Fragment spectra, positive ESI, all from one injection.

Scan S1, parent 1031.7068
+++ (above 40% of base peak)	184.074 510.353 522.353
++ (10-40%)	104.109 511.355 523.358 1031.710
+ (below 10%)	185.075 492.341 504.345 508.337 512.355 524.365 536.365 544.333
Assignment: Ion formula probably C49H106N2NaO14P2+. Another ion of the same compound would help confirm this. Retention time: 6.1 min.

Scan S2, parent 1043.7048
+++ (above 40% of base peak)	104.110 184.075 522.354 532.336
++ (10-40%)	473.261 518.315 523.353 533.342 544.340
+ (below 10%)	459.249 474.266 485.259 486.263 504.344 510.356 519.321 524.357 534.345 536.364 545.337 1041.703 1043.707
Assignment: Ion formula C52H105N2O14P2+; adduct and structure open. Much of the strong signal is not assigned to this ion. Retention time: 6.2 min.

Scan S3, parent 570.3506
+++ (above 40% of base peak)	511.277 [C25H45NaO7P+ loss of C3H9N]
++ (10-40%)	104.107 [C5H14NO+] 146.984 [C4H4O4P+] 184.073 365.307 512.283
+ (below 10%)	97.103 109.109 161.132 164.991 [C2H7NaO5P+] 181.032 184.010 216.974 366.298 387.290 467.256 473.265 511.126 511.373 512.199 513.295 570.350 [precursor]
Assignment: Tentatively the lipid LPC 20:2 (C28H54NO7P, [M+Na]+). Retention time: 6.2 min.

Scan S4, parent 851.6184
+++ (above 40% of base peak)	437.302
++ (10-40%)	104.110 437.234 [C27H33O5+] 438.308
+ (below 10%)	164.009 184.078 255.155 437.121 437.187 438.212 439.301 455.309 [C27H44NaO4+] 461.249 499.244 499.285 500.284 504.307 526.293 532.328 544.314 558.347 559.339
Assignment: Ion formula probably C54H84NaO6+. A better scan would help confirm this. Retention time: 6.3 min.

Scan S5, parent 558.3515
+++ (above 40% of base peak)	499.280 [C24H45NaO7P+ loss of C3H9N]
++ (10-40%)	104.110 146.984 [C4H4O4P+] 353.305 500.279 [C23H44NNaO7P+ loss of C4H10]
+ (below 10%)	105.110 140.070 164.994 176.986 184.072 354.302 455.230 455.255 500.201 501.249 501.291 [C24H47NaO7P+ loss of C3H7N]
Assignment: Probably LPC 19:1, C27H54NO7P, as [M+Na]+. Retention time: 6.3 min.

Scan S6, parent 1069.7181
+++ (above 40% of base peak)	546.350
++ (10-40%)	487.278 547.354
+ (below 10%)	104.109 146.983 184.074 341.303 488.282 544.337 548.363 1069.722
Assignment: Ion formula C52H108N2NaO14P2+; adduct and structure open. Much of the strong signal is not assigned to this ion. Retention time: 6.3 min.

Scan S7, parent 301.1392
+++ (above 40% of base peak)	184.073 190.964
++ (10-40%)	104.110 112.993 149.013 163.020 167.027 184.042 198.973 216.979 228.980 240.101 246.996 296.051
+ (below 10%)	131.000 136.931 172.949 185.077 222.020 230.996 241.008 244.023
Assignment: Probably not a sample metabolite as such: calcium adduct ion, CaC10H26N2O4Na+. Retention time: 6.4 min.

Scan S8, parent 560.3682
+++ (above 40% of base peak)	104.110 501.299 [C24H47NaO7P+ loss of C3H9N]
++ (10-40%)	146.986 184.083 355.320 [C22H43O3+] 457.272 502.299
+ (below 10%)	184.063 222.024 330.160 356.323 458.080 458.304 499.285 501.146 501.181 502.229 560.369 [precursor]
Assignment: Tentatively the lipid LPC 19:0 (C27H56NO7P, [M+Na]+). Retention time: 6.7 min.

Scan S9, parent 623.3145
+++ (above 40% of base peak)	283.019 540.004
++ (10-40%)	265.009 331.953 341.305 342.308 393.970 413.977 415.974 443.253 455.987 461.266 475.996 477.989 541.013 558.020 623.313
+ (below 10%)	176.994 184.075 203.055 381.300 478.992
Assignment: Ion formula C27H53NaO12P+; adduct and structure open. A better scan would help confirm this. Retention time: 6.7 min.

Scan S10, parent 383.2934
+++ (above 40% of base peak)	161.098 173.098 175.111 [C12H15O+] 229.195 [C17H25+] 269.186 383.291 [precursor]
++ (10-40%)	95.087 107.085 [C8H11+] 113.098 119.088 121.109 133.102 [C10H13+] 145.102 [C11H13+] 147.085 147.116 [C11H15+] 159.115 [C12H15+] 173.134 [C13H17+] 175.149 [C13H19+] 199.148 [C15H19+] 211.149 [C16H19+] 227.145 365.282 [C26H37O+ loss of H2O]
Assignment: Ion formula probably C26H39O2+. Retention time: 6.8 min.
Structure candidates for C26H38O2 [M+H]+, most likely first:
30% Quingestrone, CC(=O)C1CCC2C3CC=C4C=C(OC5CCCC5)CCC4(C)C3CCC12C
4% COC(=O)C=CC(C)C1=CCC2C3CC=C4CC(C)CCC4(C)C3CCC12C
3% C=C1CCC=C2CCC3=C(C)CCC(C(C)CCC=C(C)C(=O)OC)C3C1C2
63% something else

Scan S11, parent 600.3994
+++ (above 40% of base peak)	541.326 [C27H51NaO7P+ loss of C3H9N]
++ (10-40%)	104.111 146.984 [C4H4O4P+] 395.351 542.330 600.397 [precursor]
+ (below 10%)	105.112 176.997 341.305 347.197 395.282 396.348 [C24H46NO3+] 417.338 497.302 541.186 541.221 542.202 543.310 543.344 544.342
Assignment: Likely formula C30H60NO7P ([M+Na]+, ion C30H60NNaO7P+). Likely class: Glycerophospholipids. Retention time: 7.1 min.

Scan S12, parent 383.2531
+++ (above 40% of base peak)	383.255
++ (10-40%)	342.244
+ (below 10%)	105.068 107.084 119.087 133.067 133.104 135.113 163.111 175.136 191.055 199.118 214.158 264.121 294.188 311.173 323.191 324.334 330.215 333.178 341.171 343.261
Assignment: Ion formula probably C25H35O3+. A better scan would help confirm this. Retention time: 7.1 min.

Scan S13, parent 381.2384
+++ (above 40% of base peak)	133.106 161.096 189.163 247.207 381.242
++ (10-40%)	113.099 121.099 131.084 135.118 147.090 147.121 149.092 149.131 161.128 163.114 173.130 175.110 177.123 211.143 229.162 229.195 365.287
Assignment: Low-mass fragments fit 135.118 C10H15+. Formula: undetermined. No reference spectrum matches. Retention time: 7.2 min.

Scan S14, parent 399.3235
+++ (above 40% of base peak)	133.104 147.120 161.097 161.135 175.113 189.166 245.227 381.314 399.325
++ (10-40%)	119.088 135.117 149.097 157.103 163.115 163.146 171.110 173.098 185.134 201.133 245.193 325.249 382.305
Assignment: Ion formula C27H43O2+; adduct and structure open. A better scan would help confirm this. Retention time: 7.2 min.

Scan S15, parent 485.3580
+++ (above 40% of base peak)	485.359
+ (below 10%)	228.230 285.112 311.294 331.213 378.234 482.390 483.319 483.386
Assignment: Ion formula probably C29H50NaO4+. Another ion of the same compound would help confirm this. Retention time: 7.5 min.

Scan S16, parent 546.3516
+++ (above 40% of base peak)	104.109 146.983 [C4H4O4P+] 487.279 [C23H45NaO7P+ loss of C3H9N]
++ (10-40%)	341.306 [C21H41O3+] 342.306 485.264 488.283 546.354 [precursor]
+ (below 10%)	105.111 123.113 137.133 [C10H17+] 164.997 176.992 184.078 247.240 339.252 339.296 363.287 443.252 [C21H41NaO6P+] 486.245 487.071 544.261
Assignment: Tentatively the lipid LPC 18:0 (C26H54NO7P, [M+Na]+). Retention time: 7.6 min.

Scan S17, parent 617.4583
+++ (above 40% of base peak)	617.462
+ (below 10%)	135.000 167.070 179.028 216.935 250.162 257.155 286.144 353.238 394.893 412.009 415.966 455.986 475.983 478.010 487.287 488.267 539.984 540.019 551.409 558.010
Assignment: Ion formula probably C32H66NaO9+. Another ion of the same compound would help confirm this. Retention time: 7.8 min.

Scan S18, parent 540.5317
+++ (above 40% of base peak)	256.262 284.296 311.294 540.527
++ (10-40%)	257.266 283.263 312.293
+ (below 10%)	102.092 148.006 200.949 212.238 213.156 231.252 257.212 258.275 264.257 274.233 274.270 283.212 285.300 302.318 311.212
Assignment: Ranked ion formulas (unconfirmed): C34H70NO3+ 0.57. If right, neutral C34H69NO3, [M+H]+. Assuming C34H70NO3+: peaks explained: 311.294 C20H39O2+, 284.296 C18H38NO+, 283.263 C18H35O2+, 256.262 C16H34NO+, 102.092 C5H12NO+. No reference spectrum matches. Retention time: 8.0 min.

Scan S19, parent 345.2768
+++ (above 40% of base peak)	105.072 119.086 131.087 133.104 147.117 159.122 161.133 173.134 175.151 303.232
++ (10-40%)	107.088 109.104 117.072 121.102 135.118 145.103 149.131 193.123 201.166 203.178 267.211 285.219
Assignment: Ion formula C23H37O2+; adduct and structure open. A better scan would help confirm this. Much of the strong signal is not assigned to this ion. Retention time: 8.1 min.

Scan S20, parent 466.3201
+++ (above 40% of base peak)	204.064 [C11H10NO3+] 226.950 466.314 [precursor]
++ (10-40%)	166.062 439.339
Assignment: Ion formula probably C26H44NO6+. Another ion of the same compound would help confirm this. Retention time: 8.2 min.

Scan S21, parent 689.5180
+++ (above 40% of base peak)	689.516 [precursor]
++ (10-40%)	184.074
+ (below 10%)	135.004 158.964 184.035 [C4H11NO5P+] 185.074 200.950 216.936 226.949 237.024 301.193 336.929 341.307 343.266 [C23H35O2+] 352.917 367.292 [C21H39N2O3+] 386.882 687.468
Assignment: Ion formula probably C37H74N2O7P+. A better scan would help confirm this. Retention time: 8.3 min.

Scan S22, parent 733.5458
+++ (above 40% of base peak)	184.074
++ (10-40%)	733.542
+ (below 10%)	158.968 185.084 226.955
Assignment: Ion formula probably C39H78N2O8P+. Another ion of the same compound would help confirm this. Retention time: 8.3 min.

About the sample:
Source given for the study: animalia
Instrument: maXis
Preparation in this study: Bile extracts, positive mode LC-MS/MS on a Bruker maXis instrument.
Material: bile
Method: positive mode LC-MS/MS, maXis
Dataset: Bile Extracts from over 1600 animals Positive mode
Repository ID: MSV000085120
